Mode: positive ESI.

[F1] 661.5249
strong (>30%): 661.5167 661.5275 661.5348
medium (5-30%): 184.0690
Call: Best ion formula, uncertain: C36H74N2O6P+. This scan alone may not settle the call. Eluted at 6.7 min.

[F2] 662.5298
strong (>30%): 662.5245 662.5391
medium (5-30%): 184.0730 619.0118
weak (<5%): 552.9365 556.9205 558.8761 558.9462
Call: Best ion formula, uncertain: C36H74N2O6P+. The selected precursor is its M+1 isotope peak. Eluted at 6.8 min.

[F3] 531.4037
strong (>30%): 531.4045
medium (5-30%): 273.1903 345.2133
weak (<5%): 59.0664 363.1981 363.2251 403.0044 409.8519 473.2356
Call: Best ion formula, uncertain: C30H59O5S+. This scan alone may not settle the call. Eluted at 7.3 min.

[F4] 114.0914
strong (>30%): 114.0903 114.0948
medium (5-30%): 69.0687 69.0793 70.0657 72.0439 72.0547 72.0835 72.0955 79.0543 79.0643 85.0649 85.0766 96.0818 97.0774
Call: Ion C6H12NO+, likely [M+H]+ of C6H11NO; structure open. Eluted at 8.2 min.

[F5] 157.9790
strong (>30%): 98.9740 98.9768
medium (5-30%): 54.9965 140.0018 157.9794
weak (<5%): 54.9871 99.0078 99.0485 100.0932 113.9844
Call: Reads as inorganic or metal-containing ion. Eluted at 19.0 min.

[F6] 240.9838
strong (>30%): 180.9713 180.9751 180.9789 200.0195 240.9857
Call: Reads as inorganic or metal-containing ion. Eluted at 20.0 min.

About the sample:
Source: Homo sapiens
Preparation in this study: Plasma lipid extraction; UPLC (ACQUITY H-Class) coupled to TripleTOF 5600 mass spectrometer.
Material: plasma
Data set: Comparable plasma lipid changes in patients with high-grade cervical intraepithelial neoplasia and patients with cervical cancer
